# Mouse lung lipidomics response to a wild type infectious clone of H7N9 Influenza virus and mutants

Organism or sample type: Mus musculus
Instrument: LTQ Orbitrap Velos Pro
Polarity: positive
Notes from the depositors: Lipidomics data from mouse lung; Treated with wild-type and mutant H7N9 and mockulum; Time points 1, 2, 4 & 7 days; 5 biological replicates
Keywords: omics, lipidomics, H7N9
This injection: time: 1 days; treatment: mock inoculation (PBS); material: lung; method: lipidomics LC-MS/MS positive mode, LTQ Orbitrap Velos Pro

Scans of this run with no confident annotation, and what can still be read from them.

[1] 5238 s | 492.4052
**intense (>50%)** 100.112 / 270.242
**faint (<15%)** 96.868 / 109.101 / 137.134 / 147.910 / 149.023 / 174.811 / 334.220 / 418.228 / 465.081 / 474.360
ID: Ranked ion formulas (unconfirmed): C30H54NO4+ (51% of fragment height). Top candidate: [M+H]+ of C30H53NO4. Under C30H54NO4+: main product ions: 270.242 C16H32NO2+, 149.023 C8H5O3+, 109.101 C8H13+, 100.112 C6H14N+.

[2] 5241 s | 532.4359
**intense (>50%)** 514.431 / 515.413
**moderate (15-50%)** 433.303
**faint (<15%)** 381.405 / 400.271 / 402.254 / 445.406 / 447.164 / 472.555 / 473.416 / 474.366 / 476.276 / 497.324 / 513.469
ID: Tentative composition C33H58NO4+.

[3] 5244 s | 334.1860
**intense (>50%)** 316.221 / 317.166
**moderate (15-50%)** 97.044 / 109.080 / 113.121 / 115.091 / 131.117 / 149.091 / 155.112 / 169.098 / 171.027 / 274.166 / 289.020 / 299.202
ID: Precursor loses C2H4O2 to 274.166. By mass alone: 169.098 C8H13N2O2+.

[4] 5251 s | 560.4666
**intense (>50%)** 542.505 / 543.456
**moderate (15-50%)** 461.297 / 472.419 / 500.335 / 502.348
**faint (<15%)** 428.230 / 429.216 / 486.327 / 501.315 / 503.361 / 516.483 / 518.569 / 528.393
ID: Tentative composition C35H62NO4+. A better scan would help confirm this. Some main peaks are unassigned, so the spectrum may be mixed.

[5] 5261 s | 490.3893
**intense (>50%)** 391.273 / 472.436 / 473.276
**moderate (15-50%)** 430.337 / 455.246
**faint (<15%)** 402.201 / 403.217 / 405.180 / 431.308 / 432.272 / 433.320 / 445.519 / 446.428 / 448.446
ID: Tentative composition C30H52NO4+.

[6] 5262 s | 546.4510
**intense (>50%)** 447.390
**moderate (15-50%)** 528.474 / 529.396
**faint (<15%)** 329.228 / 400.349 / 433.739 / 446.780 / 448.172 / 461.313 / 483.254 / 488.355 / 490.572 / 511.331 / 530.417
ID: Tentative composition C34H60NO4+. A better scan would help confirm this.

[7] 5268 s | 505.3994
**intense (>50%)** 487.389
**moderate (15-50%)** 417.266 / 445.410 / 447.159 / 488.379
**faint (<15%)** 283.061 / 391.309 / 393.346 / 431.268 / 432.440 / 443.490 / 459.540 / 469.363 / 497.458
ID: Composition C30H53N2O4+; not identified further.

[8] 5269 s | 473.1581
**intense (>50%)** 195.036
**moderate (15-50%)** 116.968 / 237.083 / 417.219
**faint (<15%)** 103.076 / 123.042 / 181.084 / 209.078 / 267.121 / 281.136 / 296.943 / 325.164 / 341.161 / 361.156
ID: By mass alone: 103.076 C5H11O2+.

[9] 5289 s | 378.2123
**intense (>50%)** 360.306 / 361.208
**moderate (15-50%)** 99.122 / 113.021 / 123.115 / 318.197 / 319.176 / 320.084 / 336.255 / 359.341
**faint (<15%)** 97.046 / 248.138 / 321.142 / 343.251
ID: Not annotated.

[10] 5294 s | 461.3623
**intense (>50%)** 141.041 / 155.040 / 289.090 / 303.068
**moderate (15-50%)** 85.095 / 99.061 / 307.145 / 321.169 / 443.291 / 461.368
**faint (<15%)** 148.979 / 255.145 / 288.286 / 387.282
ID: Tentative composition C29H49O4+. A better scan would help confirm this. Some main peaks are unassigned, so the spectrum may be mixed.

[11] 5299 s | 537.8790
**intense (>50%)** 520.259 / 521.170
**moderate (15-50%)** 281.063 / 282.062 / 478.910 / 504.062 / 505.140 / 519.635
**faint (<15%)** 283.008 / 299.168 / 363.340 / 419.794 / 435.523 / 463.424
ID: Likely inorganic or metal-containing ion. A better scan would help confirm this.

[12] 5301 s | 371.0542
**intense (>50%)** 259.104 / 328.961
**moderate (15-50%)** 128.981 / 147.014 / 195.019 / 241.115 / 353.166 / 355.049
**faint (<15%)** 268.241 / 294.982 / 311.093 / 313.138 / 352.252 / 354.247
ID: Likely metal adduct ion. A better scan would help confirm this.

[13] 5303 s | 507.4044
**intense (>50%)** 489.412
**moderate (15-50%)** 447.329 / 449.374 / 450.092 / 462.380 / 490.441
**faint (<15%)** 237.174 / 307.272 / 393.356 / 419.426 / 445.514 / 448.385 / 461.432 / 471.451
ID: Tentative composition C31H55O5+. A better scan would help confirm this. Some main peaks are unassigned, so the spectrum may be mixed.

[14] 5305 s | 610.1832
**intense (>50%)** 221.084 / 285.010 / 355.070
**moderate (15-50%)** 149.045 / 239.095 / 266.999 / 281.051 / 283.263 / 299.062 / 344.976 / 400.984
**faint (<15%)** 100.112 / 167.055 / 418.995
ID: By mass alone: 100.112 C6H14N+.

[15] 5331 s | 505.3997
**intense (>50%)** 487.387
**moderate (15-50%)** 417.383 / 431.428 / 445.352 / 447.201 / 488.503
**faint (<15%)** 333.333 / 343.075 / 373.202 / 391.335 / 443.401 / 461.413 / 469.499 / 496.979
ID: Tentative composition C30H53N2O4+.

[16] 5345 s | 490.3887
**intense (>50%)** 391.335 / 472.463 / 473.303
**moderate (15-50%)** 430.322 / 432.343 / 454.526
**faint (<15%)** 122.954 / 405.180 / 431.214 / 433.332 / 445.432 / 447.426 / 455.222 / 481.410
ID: Tentative composition C30H52NO4+.

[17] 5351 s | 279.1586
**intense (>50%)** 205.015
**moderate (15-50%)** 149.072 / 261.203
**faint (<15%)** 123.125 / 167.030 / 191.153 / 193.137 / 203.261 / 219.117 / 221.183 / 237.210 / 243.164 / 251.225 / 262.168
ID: Composition C16H23O4+; not identified further. A better scan would help confirm this. Some main peaks are unassigned, so the spectrum may be mixed.

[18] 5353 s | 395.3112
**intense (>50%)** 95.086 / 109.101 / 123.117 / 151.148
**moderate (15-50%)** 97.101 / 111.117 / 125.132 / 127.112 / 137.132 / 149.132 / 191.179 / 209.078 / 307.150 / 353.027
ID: By mass alone: 151.148 C11H19+, 149.132 C11H17+, 137.132 C10H17+, 127.112 C8H15O+, 125.132 C9H17+, 123.117 C9H15+, 111.117 C8H15+, 109.101 C8H13+, 97.101 C7H13+, 95.086 C7H11+.

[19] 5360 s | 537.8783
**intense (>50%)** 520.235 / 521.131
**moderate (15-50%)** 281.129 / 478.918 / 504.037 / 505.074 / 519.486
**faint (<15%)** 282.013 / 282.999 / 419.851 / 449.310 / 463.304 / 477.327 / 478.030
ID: Likely inorganic or metal-containing ion. A better scan would help confirm this.

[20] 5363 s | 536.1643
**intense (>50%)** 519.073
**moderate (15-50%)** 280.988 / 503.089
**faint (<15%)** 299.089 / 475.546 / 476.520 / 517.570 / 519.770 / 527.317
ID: Likely siloxane background ion. A better scan would help confirm this.

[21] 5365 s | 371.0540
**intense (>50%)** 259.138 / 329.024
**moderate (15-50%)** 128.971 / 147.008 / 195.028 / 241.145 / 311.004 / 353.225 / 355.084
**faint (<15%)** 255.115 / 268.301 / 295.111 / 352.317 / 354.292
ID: Likely metal adduct ion. A better scan would help confirm this.

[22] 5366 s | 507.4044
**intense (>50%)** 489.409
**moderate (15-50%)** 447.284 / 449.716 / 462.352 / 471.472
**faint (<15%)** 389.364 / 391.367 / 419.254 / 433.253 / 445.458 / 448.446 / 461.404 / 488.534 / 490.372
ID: Tentative composition C31H55O5+. A better scan would help confirm this. Some main peaks are unassigned, so the spectrum may be mixed.

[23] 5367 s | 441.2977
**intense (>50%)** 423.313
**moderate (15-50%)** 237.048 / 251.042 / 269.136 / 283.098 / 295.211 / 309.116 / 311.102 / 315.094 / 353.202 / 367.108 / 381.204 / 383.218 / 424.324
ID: Tentative composition C26H42NaO4+. This ion alone may not settle the call.

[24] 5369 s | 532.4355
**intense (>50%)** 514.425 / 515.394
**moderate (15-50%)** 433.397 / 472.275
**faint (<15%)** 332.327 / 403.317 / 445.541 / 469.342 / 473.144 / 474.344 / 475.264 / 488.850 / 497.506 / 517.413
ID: Tentative composition C33H58NO4+.
